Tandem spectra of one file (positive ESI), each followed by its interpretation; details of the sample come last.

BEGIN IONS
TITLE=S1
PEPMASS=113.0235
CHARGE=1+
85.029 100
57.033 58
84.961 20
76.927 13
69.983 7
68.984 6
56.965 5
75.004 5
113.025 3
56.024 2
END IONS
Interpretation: Likely formula C5H4O3 ([M+H]+, ion C5H5O3+). This scan alone may not settle the call. Observed at 4.3 min.
Structure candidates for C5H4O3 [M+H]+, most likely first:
- 5-methylfuran-2,3-dione, CC1=CC(=O)C(=O)O1: 0.05
- 5-hydroxyfuran-2-carbaldehyde, O=Cc1ccc(O)o1: 0.04
- 2-hydroxyfuran-3-carbaldehyde, O=Cc1ccoc1O: 0.04
- something else: 0.87
Peak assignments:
- 85.029: C4H5O2+ (CO lost)
- 57.033: C3H5O+ (C2O2 lost)

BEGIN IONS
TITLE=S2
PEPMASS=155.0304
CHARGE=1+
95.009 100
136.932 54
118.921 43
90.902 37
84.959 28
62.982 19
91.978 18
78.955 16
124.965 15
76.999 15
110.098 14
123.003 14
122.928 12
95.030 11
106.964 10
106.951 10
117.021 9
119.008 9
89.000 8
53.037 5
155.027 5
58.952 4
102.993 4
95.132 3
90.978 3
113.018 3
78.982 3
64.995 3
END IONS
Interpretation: Likely inorganic or metal-containing ion. This scan alone may not settle the call. Observed at 4.5 min.

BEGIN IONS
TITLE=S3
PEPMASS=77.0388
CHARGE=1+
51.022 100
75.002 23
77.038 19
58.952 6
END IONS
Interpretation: Tentative composition C6H5+. This scan alone may not settle the call. Observed at 4.2 min.
Peak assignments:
- 77.038: C6H5+ (precursor)
- 51.022: C4H3+ (C2H2 lost)

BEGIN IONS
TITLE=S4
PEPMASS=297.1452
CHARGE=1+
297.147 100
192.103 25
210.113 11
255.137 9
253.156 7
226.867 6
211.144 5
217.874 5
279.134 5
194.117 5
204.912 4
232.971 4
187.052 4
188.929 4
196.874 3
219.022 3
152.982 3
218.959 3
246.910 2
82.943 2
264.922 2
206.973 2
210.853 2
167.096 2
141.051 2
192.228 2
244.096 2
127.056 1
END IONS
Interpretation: Precursor loses H2O to 279.134, CO2 to 253.156, C3H2O3 to 211.144. Observed at 4.5 min.

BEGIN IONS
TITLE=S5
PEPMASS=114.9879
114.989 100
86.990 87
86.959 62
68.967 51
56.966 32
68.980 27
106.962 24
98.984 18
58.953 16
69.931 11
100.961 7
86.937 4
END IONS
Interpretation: Likely inorganic or metal-containing ion. Observed at 4.2 min.

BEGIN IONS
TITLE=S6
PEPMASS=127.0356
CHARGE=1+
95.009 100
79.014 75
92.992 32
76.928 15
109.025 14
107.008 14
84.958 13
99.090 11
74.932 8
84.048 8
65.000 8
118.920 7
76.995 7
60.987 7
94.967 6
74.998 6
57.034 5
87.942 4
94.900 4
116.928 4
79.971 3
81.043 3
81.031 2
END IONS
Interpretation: Probably not a sample metabolite as such: magnesium adduct ion, MgC3H7N2O2+. Observed at 4.4 min.

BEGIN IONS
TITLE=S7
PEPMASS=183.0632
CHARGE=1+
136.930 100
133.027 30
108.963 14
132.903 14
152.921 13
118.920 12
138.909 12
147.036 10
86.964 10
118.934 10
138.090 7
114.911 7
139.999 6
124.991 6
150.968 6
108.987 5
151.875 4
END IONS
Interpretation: Likely inorganic or metal-containing ion. This scan alone may not settle the call. Observed at 4.2 min.

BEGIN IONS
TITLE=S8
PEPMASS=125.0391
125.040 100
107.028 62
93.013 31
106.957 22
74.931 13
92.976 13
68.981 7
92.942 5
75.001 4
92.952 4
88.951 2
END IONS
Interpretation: Probably not a sample metabolite as such: aluminium adduct ion, AlC2H10O4+. Observed at 4.2 min.

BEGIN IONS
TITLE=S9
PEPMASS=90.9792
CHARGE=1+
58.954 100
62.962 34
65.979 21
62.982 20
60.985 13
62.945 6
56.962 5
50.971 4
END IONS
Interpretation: Likely inorganic or metal-containing ion. Observed at 4.1 min.

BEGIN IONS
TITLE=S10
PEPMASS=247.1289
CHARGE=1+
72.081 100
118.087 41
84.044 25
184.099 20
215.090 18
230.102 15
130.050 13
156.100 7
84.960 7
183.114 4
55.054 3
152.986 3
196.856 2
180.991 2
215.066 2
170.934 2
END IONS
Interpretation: Likely formula C10H18N2O5 ([M+H]+, ion C10H19N2O5+). Likely class: Carboxylic acids and derivatives. This scan alone may not settle the call. Observed at 4.1 min.
Structure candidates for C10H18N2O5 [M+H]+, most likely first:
- gamma-glutamylvaline, CC(C)C(NC(=O)CCC(N)C(=O)O)C(=O)O: 0.30
- 2-amino-5-[[(1S)-1-carboxybutyl]amino]-5-oxopentanoic acid, CCCC(NC(=O)CCC(N)C(=O)O)C(=O)O: 0.28
- something else: 0.42
Peak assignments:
- 230.102: C10H16NO5+ (NH3 lost)
- 130.050: C5H8NO3+
- 84.044: C4H6NO+
- 72.081: C4H10N+

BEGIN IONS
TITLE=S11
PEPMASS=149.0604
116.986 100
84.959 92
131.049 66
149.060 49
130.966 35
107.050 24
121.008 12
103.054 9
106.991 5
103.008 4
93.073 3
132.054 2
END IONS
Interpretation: Likely formula C9H8O2 ([M+H]+, ion C9H9O2+). Some main peaks are unassigned, so the spectrum may be mixed. Observed at 4.2 min.

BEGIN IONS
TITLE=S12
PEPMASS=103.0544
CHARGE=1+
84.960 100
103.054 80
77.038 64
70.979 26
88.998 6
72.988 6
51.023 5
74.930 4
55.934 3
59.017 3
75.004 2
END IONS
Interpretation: Composition C8H7+; not identified further. Possibly formed in the source. Observed at 4.2 min.

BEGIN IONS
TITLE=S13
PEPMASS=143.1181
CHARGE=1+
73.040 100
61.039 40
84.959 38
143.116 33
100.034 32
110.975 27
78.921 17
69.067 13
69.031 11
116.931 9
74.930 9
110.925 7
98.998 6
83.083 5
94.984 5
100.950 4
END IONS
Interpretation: Tentative composition C7H15N2O+. Observed at 4.3 min.
Peak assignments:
- 143.116: C7H15N2O+ (precursor)
- 73.040: C2H5N2O+ (C5H10 lost)

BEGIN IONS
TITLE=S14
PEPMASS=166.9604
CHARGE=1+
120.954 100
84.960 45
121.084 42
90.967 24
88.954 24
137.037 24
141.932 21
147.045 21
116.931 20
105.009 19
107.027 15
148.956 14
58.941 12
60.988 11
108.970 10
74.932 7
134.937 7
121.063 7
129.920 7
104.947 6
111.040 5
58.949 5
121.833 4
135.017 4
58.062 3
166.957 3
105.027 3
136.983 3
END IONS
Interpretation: Likely inorganic or metal-containing ion. Observed at 4.4 min.

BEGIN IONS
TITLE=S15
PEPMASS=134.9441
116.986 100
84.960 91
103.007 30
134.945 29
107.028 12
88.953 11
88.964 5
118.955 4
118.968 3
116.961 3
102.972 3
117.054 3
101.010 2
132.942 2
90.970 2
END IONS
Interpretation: Likely inorganic or metal-containing ion. Observed at 4.4 min.

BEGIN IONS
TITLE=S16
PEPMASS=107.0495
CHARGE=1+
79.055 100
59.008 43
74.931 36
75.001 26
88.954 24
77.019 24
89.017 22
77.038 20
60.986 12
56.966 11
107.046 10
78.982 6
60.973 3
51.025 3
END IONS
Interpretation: Tentative composition C7H7O+. Some main peaks are unassigned, so the spectrum may be mixed. Observed at 4.2 min.

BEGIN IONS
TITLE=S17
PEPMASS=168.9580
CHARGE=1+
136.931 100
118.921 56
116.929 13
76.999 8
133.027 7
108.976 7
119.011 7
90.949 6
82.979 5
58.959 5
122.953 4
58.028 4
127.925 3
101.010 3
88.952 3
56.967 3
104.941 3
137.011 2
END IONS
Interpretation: Likely inorganic or metal-containing ion. Observed at 4.0 min.

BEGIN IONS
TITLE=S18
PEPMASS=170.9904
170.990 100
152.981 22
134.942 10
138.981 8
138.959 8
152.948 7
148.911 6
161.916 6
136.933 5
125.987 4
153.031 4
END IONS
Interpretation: Likely inorganic or metal-containing ion. This scan alone may not settle the call. Observed at 4.2 min.

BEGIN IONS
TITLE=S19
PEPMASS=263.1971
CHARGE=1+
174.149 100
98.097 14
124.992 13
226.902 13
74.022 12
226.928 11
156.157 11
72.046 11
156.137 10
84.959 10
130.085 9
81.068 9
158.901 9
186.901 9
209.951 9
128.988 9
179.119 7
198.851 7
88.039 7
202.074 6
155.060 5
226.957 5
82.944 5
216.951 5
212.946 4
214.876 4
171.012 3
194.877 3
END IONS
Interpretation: Tentative composition C12H27N2O4+. Likely class: Carboxylic acids and derivatives. Observed at 4.1 min.
Structure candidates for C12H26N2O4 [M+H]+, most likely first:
- 1,4,10,13-Tetraoxa-7,16-diazacyclooctadecane, C1COCCOCCNCCOCCOCCN1: 0.34
- something else: 0.66
Peak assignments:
- 179.119: C10H15N2O+ (C2H12O3 lost)
- 174.149: C9H20NO2+ (C3H7NO2 lost)
- 98.097: C6H12N+
- 88.039: C3H6NO2+

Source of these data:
Source: Mus musculus
Mass spectrometer: 6545 Q-TOF LC/MS
This injection: extract: chloroform-methanol-water (1:3:1); health: ARDS model; treatment: LPS-induced ARDS, no EV; latitude and longitude as deposited: 40.00 N, 83.02 W; material: bronchoalveolar lavage fluid
Title: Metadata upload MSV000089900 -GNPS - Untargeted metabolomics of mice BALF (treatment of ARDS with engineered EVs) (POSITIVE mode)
Tags: BALF, Mouse, ARDS, Extracellular vesicles
